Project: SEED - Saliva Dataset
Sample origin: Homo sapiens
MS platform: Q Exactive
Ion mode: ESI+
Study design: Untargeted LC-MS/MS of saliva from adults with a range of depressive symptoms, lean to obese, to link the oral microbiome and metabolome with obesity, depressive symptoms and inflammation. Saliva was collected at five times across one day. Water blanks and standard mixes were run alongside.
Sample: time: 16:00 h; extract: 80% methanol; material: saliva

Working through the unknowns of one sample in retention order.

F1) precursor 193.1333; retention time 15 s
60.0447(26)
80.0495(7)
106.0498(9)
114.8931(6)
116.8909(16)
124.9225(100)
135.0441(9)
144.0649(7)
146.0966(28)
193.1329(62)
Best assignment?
Best ion formula, uncertain: C11H17N2O+. This spectrum alone may not be enough to confirm it.

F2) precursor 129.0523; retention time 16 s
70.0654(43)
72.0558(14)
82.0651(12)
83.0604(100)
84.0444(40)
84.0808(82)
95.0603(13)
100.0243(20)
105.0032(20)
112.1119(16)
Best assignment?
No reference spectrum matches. No confident formula. Small ions: 84.0444 C4H6NO+, 83.0604 C4H7N2+.

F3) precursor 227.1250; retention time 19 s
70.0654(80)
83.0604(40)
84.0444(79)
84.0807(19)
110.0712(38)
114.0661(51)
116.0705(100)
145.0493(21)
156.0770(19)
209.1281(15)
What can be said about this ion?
Best ion formula, uncertain: C8H15N6O2+. This spectrum alone may not be enough to confirm it.
Peak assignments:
- 156.0770 C6H10N3O2+
- 116.0705 C5H10NO2+
- 114.0661 C4H8N3O+
- 110.0712 C5H8N3+
- 84.0807 C5H10N+
- 84.0444 C4H6NO+
- 83.0604 C4H7N2+
- 70.0654 C4H8N+

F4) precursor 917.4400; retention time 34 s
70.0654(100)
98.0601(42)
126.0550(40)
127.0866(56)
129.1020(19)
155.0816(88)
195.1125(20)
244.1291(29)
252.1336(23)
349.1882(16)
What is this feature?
Best ion formula, uncertain: C40H61N12O13+. Likely class: Polypeptides.
Peak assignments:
- 195.1125 C10H15N2O2+
- 155.0816 C7H11N2O2+
- 129.1020 C6H13N2O+
- 127.0866 C6H11N2O+
- 126.0550 C6H8NO2+
- 98.0601 C5H8NO+
- 70.0654 C4H8N+

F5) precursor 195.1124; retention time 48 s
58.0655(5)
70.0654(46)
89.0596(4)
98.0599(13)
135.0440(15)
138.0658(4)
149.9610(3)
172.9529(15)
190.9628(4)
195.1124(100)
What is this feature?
C10H15N2O2+; most likely C10H14N2O2 as [M+H]+. No structure assigned. This scan alone may not settle the call.
Structure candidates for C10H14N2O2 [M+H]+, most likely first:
- O=C1C2CCCN2C(=O)C2CCCN12 0.43
- C=CCC1NC(=O)C2CCCN2C1=O 0.03
- other 0.54
Peak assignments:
- 195.1124 C10H15N2O2+ precursor
- 135.0440 C8H7O2+
- 98.0599 C5H8NO+
- 70.0654 C4H8N+
- 58.0655 C3H8N+

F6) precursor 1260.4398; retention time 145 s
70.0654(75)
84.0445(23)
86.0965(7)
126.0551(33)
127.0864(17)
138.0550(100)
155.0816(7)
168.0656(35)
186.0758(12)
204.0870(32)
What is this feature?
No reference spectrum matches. No confident formula. Small ions: 86.0965 C5H12N+, 84.0445 C4H6NO+, 70.0654 C4H8N+.

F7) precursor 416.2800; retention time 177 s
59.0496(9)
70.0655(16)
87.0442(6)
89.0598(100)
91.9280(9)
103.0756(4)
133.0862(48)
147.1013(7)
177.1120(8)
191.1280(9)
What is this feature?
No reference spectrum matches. No confident formula. Small ions: 89.0598 C4H9O2+, 87.0442 C4H7O2+, 70.0655 C4H8N+, 59.0496 C3H7O+.

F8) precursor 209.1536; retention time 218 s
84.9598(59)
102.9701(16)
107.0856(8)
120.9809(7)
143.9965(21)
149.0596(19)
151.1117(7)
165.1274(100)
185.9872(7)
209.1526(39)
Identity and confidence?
Ion formula C13H21O2+; adduct and structure open.

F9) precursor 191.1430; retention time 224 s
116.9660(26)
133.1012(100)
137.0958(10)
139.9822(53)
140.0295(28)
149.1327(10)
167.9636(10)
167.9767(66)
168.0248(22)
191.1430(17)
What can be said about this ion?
C13H19O+; most likely C13H18O as [M+H]+. No structure assigned. Some main peaks are unassigned, so the spectrum may be mixed.

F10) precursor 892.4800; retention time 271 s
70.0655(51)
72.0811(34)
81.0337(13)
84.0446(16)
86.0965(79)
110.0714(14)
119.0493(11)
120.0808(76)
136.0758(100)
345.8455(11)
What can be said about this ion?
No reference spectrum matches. No confident formula. Small ions: 120.0808 C8H10N+, 86.0965 C5H12N+, 84.0446 C4H6NO+, 72.0811 C4H10N+, 70.0655 C4H8N+.

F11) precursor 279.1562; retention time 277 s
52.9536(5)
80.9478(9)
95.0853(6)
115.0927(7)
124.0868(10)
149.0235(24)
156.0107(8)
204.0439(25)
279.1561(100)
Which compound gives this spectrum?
Ion formula C14H24NaO4+; adduct and structure open. This ion alone may not settle the call.

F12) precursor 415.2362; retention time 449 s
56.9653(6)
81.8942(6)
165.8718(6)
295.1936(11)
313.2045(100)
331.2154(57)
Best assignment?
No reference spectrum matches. Formula candidates: C27H31N2O2+ 0.11.
